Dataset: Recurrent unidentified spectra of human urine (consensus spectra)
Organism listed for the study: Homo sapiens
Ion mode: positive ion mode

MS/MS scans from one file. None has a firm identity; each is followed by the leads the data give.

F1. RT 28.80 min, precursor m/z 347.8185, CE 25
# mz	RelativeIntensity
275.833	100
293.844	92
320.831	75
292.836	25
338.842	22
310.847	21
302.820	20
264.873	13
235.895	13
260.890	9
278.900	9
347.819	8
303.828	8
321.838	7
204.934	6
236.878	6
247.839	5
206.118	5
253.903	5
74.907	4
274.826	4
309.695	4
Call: Reads as inorganic or metal-containing ion.

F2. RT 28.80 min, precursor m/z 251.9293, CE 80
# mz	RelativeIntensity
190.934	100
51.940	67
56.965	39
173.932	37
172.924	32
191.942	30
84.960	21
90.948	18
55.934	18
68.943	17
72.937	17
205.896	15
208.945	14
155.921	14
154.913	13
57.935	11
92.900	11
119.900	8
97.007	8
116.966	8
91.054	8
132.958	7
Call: Reads as inorganic or metal-containing ion.

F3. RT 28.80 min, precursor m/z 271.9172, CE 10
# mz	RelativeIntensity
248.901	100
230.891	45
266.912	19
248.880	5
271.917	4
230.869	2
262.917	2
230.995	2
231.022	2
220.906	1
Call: Reads as inorganic or metal-containing ion.

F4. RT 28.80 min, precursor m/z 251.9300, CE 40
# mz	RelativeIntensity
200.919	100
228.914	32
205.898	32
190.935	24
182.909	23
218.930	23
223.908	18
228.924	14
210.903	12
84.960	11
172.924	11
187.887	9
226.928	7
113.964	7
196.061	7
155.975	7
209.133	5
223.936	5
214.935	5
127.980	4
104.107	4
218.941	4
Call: Reads as inorganic or metal-containing ion.

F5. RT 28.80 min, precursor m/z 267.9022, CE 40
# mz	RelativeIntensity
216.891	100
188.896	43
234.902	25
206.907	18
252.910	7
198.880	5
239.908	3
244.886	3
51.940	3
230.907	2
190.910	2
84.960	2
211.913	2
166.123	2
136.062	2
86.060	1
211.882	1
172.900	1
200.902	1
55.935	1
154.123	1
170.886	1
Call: Reads as inorganic or metal-containing ion.

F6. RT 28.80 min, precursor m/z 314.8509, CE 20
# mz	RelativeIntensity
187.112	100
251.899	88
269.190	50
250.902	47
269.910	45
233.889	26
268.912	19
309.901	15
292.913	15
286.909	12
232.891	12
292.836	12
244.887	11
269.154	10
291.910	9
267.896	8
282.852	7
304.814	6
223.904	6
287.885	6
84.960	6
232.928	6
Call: Reads as inorganic or metal-containing ion.

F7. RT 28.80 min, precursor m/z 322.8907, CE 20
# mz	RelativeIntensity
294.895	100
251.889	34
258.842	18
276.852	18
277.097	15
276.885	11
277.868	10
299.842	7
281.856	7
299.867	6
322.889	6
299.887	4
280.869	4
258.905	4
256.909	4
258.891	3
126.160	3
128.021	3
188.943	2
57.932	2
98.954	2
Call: Reads as inorganic or metal-containing ion.

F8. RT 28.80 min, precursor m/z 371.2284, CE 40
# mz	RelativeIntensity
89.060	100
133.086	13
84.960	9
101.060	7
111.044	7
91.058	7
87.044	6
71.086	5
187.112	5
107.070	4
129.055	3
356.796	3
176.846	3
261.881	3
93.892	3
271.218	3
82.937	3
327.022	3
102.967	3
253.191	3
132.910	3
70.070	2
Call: Tentatively Octaethylene glycol, OCCOCCOCCOCCOCCOCCOCCOCCO (C16H34O9, [M+H]+). Class: Organooxygen compounds.
Assigned peaks: 187.112 C13H15O+; 133.086 C6H13O3+; 111.044 C6H7O2+; 101.060 C5H9O2+; 89.060 C4H9O2+; 87.044 C4H7O2+; 71.086 C5H11+
Candidates for C16H34O9 [M+H]+, with the chance of each: Octaethylene glycol, OCCOCCOCCOCCOCCOCCOCCOCCO, p=63%; other, p=37%

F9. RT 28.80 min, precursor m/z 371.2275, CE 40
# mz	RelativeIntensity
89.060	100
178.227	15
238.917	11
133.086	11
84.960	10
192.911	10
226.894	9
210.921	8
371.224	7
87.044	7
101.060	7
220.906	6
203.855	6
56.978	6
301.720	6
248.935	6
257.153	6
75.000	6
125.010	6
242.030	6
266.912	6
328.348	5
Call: Tentatively Octaethylene glycol, OCCOCCOCCOCCOCCOCCOCCOCCO (C16H34O9, [M+H]+). This scan alone may not settle the call.
Assigned peaks: 133.086 C6H13O3+; 101.060 C5H9O2+; 89.060 C4H9O2+; 87.044 C4H7O2+
Candidates for C16H34O9 [M+H]+, with the chance of each: Octaethylene glycol, OCCOCCOCCOCCOCCOCCOCCOCCO, p=64%; other, p=36%

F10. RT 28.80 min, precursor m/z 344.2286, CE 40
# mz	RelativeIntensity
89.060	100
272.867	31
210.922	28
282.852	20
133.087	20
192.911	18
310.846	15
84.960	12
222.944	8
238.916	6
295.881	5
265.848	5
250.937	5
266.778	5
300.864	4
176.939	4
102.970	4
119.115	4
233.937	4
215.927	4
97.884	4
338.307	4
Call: Tentatively heptaethylene glycol, OCCOCCOCCOCCOCCOCCOCCO (C14H30O8, [M+NH4]+). Much of the strong signal is not assigned to this ion.

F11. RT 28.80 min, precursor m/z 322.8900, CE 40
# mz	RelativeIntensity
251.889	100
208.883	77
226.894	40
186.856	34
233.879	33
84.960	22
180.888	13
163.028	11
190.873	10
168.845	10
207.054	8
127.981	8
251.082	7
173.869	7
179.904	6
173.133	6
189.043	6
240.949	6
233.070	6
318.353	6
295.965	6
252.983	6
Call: Reads as inorganic or metal-containing ion.

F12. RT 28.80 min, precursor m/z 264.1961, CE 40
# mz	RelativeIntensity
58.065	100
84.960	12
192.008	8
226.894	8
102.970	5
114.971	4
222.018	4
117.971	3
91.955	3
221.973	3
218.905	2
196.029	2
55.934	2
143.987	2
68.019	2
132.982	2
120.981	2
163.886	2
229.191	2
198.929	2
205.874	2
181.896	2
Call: C16H26NO2+; most likely C16H25NO2 as [M+H]+. No structure assigned. This scan alone may not settle the call.
Assigned peaks: 58.065 C3H8N+
Candidates for C16H25NO2 [M+H]+, with the chance of each: Tramadol, COc1cccc(C2(O)CCCCC2CN(C)C)c1, p=27%; Desvenlafaxine, CN(C)CC(c1ccc(O)cc1)C1(O)CCCCC1, p=10%; CC1CCC(CN(C)C)C(O)(c2cccc(O)c2)C1, p=3%; other, p=60%

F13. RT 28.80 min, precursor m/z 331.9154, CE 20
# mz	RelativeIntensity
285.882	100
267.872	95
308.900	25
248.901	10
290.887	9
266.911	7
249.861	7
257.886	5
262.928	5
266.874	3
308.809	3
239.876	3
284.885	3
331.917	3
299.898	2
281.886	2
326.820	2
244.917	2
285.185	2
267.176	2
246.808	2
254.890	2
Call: Reads as inorganic or metal-containing ion.

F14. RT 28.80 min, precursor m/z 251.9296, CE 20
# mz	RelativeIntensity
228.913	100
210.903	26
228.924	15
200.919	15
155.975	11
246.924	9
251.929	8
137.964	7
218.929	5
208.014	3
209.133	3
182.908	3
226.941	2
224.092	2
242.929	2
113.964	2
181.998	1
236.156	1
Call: Reads as inorganic or metal-containing ion.

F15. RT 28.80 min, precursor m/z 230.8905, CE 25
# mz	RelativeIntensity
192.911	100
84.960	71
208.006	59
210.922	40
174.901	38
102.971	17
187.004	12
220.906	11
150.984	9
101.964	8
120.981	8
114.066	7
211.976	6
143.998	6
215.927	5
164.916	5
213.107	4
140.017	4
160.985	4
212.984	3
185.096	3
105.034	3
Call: Reads as inorganic or metal-containing ion.

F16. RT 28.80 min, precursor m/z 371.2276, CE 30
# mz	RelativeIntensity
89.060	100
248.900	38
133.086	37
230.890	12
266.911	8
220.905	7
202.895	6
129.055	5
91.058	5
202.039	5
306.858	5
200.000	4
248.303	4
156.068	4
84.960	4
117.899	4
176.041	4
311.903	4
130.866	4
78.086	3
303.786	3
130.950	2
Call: Tentatively Octaethylene glycol, OCCOCCOCCOCCOCCOCCOCCOCCO (C16H34O9, [M+H]+).
Assigned peaks: 133.086 C6H13O3+; 129.055 C6H9O3+; 89.060 C4H9O2+
Candidates for C16H34O9 [M+H]+, with the chance of each: Octaethylene glycol, OCCOCCOCCOCCOCCOCCOCCOCCO, p=67%; other, p=33%

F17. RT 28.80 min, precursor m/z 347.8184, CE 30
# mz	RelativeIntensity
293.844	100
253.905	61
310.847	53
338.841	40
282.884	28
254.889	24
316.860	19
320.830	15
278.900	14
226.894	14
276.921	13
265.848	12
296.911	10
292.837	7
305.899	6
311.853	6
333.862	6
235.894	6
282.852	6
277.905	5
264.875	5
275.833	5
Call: Reads as inorganic or metal-containing ion.

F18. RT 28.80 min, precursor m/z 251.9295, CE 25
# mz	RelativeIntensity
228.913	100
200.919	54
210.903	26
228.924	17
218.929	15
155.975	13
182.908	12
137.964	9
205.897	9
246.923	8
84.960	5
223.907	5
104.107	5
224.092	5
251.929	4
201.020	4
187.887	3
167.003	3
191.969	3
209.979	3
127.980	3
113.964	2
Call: Reads as inorganic or metal-containing ion.

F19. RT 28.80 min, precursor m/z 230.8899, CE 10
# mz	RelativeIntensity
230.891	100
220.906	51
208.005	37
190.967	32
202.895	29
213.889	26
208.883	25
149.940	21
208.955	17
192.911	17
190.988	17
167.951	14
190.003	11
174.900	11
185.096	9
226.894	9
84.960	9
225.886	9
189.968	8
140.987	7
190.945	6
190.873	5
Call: Reads as inorganic or metal-containing ion. This scan alone may not settle the call.

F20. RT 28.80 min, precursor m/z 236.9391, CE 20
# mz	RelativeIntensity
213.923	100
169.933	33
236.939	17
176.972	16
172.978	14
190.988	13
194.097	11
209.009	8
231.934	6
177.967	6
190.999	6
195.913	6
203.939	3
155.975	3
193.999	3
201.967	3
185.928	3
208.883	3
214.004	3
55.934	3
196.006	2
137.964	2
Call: Reads as inorganic or metal-containing ion.

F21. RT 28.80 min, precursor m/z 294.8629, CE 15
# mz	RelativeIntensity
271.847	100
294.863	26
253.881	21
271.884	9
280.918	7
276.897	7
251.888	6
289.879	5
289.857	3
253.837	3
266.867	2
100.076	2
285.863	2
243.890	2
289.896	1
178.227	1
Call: Reads as inorganic or metal-containing ion.

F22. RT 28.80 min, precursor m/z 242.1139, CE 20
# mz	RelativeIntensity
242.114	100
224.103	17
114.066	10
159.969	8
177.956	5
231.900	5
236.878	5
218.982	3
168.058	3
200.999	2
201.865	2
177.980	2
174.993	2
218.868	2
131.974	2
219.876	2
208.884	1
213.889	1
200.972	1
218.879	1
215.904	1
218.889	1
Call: Tentative composition C10H16N3O4+.
